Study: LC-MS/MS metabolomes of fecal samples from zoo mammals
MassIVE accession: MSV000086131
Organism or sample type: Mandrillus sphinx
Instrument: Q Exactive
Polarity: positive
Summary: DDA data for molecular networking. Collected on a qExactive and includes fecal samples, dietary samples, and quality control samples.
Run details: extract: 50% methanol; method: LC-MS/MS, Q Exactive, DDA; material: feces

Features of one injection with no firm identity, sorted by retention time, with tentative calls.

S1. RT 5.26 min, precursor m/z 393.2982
71.049/0.15(C4H7O+) 81.070/0.24(C6H9+) 85.065/1.00(C5H9O+) 95.086/0.33(C7H11+) 107.085/0.16(C8H11+) 109.101/0.33(C8H13+) 119.085/0.13(C9H11+) 121.101/0.22(C9H13+) 133.101/0.16(C10H13+) 135.116/0.24(C10H15+) 147.117/0.27(C11H15+) 149.132/0.21(C11H17+) 161.133/0.20(C12H17+) 175.148/0.14(C13H19+) 235.169/0.15(C15H23O2+) 247.169/0.14(C16H23O2+) 261.184/0.13(C17H25O2+) 275.200/0.15(C18H27O2+) 339.268/0.17(C24H35O+ (3 H2O lost)) 356.267/0.22 357.276/0.39 375.287/0.21
Assignment: Likely ChenoDeoxyCholic acid, CC(CCC(=O)O)C1CCC2C3C(O)CC4CC(O)CCC4(C)C3CCC12C or a close isomer (C24H40O4, [M+H]+). Class: Steroids and steroid derivatives. Estimated probability 0.83.
Candidates for C24H40O4 [M+H]+, with the chance of each: 0.20 Hyodeoxycholic acid, CC(CCC(=O)O)C1CCC2C3CC(O)C4CC(O)CCC4(C)C3CCC12C; 0.06 Deoxycholic acid, CC(CCC(=O)O)C1CCC2C3CCC4CC(O)CCC4(C)C3CC(O)C12C; 0.05 ChenoDeoxyCholic acid, CC(CCC(=O)O)C1CCC2C3C(O)CC4CC(O)CCC4(C)C3CCC12C; 0.05 CC(CCC(=O)O)C1CCC2C3CCC4CC(O)CCC4(C)C3C(O)CC12C; 0.05 CC(CCC(=O)O)C1CCC2C3CCC4CC(O)CCC4(CO)C3CCC12C; 0.59 not listed

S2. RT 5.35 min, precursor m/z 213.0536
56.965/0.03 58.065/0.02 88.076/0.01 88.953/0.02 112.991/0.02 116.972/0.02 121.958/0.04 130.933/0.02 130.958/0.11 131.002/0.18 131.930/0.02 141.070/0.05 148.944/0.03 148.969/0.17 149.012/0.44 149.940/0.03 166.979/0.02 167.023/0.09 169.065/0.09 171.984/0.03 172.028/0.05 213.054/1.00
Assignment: Composition C13H9O3+; not identified further.

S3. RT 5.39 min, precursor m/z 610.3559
76.039/0.82(C2H6NO2+) 85.065/0.09(C5H9O+) 95.085/0.06(C7H11+) 121.101/0.06(C9H13+) 135.117/0.13(C10H15+) 141.018/0.09(C6H5O4+) 149.132/0.10(C11H17+) 158.081/0.11(C7H12NO3+) 159.117/0.06(C12H15+) 163.148/0.08(C12H19+) 177.127/0.09(C12H17O+) 187.148/0.06(C14H19+) 189.163/0.07(C14H21+) 213.164/0.09(C16H21+) 217.195/0.06(C16H25+) 227.179/0.06(C17H23+) 240.159/0.06(C13H22NO3+) 252.159/0.07(C14H22NO3+) 266.174/0.06(C15H24NO3+) 323.273/0.79(C24H35+) 341.283/0.68(C24H37O+) 416.315/1.00(C26H42NO3+)
Assignment: [M+H]+ of C32H51NO10; a weak lead is CC(CCC(=O)NCC(=O)O)C1CCC2C3CCC4CC(OC5OC(C(=O)O)C(O)C(O)C5O)CCC4(C)C3CCC12C or something close to it. Class: Steroids and steroid derivatives. Estimated probability 0.51.
Candidates for C32H51NO10 [M+H]+, with the chance of each: 0.33 CC(CCC(=O)NCC(=O)O)C1CCC2C3CCC4CC(OC5OC(C(=O)O)C(O)C(O)C5O)CCC4(C)C3CCC12C; 0.04 CC(CCC(=O)NCC(=O)O)C1CCC2C3CCC4CC(OC(=O)C(O)C(O)C(O)C(O)C=O)CCC4(C)C3CCC12C (in silico); 0.63 not listed

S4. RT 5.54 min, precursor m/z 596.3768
84.044/0.08(C4H6NO+) 98.060/0.01 126.055/0.75(C6H8NO2+) 138.055/0.65(C7H8NO2+) 144.065/0.15(C6H10NO3+) 168.066/0.38(C8H10NO3+) 186.076/0.40(C8H12NO4+) 204.087/1.00(C8H14NO5+) 357.278/0.02
Assignment: [M+H]+ of C32H53NO9; a weak lead is CC(=O)NC1C(OC2CC3C4CCC(C(C)CCC(=O)O)C4(C)CCC3C3(C)CCC(O)CC23)OC(CO)C(O)C1O or something close to it. Class: Steroids and steroid derivatives. Estimated probability 0.52.
Candidates for C32H53NO9 [M+H]+, with the chance of each: 0.06 CC(=O)NC1C(OC2CC3C4CCC(C(C)CCC(=O)O)C4(C)CCC3C3(C)CCC(O)CC23)OC(CO)C(O)C1O; 0.06 CC(=O)NC1C(OC2CCC3(C)C(C2)CC(O)C2C3CCC3(C)C(C(C)CCC(=O)O)CCC23)OC(CO)C(O)C1O; 0.05 CC(=O)NC1C(OC2CC3CC(O)CCC3(C)C3CCC4(C)C(C(C)CCC(=O)O)CCC4C23)OC(CO)C(O)C1O; 0.05 CC(=O)NC1C(OC2CCC3(C)C(CCC4C3CC(O)C3(C)C(C(C)CCC(=O)O)CCC43)C2)OC(CO)C(O)C1O; 0.04 CC(=O)NC1C(OC2CCC3(C)C(C2)C(O)CC2C4CCC(C(C)CCC(=O)O)C4(C)CCC23)OC(CO)C(O)C1O; 0.74 not listed

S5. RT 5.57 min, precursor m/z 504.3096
54.949/0.01 95.086/0.01(C7H11+) 109.101/0.01(C8H13+) 119.085/0.01(C9H11+) 121.100/0.01 161.131/0.01 168.883/0.01 214.093/0.01 241.905/0.01 393.195/0.01 440.312/0.29(C26H43NNaO3+ (CH4OS lost)) 462.328/0.13 463.332/0.03 467.231/0.02 504.311/1.00(C27H47NNaO4S+ precursor)
Assignment: Ion formula probably C27H47NNaO4S+. Estimated probability 0.76.

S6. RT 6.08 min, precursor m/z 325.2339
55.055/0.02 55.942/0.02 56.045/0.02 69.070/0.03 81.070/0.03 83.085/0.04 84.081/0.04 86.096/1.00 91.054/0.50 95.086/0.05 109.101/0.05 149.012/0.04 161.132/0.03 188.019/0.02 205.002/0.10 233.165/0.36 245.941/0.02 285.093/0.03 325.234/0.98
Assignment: Small ions: 91.054 C7H7+, 86.096 C5H12N+.

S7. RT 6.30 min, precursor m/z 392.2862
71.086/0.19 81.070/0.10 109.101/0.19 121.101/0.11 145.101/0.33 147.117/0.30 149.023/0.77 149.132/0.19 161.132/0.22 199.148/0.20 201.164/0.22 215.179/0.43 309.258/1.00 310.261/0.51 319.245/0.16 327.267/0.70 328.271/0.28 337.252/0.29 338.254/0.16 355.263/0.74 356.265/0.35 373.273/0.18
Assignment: Likely 12-Ketolithocholic acid, CC(CCC(=O)O)C1CCC2C3CCC4CC(O)CCC4(C)C3CC(=O)C12C or a close isomer (C24H38O4, [M+H]+). Class: Steroids and steroid derivatives. What was isolated is the M+1 isotope of that ion. Estimated probability 0.78.

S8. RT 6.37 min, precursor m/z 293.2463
67.054/0.55(C5H7+) 69.070/0.13(C5H9+) 81.070/0.90(C6H9+) 93.070/0.06(C7H9+) 95.085/1.00(C7H11+) 107.086/0.12(C8H11+) 109.101/0.39(C8H13+) 121.101/0.13(C9H13+) 123.117/0.28(C9H15+) 131.086/0.05(C10H11+) 135.117/0.16(C10H15+) 137.133/0.13(C10H17+) 147.117/0.07(C11H15+) 149.133/0.12(C11H17+) 151.148/0.06(C11H19+) 159.117/0.10(C12H15+) 163.112/0.11(C11H15O+) 173.133/0.12 177.127/0.05(C12H17O+) 243.211/0.12(C18H27+ (CH6O2 lost)) 261.221/0.06(C18H29O+ (CH4O lost)) 275.199/0.06
Assignment: A weak lead: FA 18:3 methyl ester, C19H32O2, [M+H]+. Estimated probability 0.58.
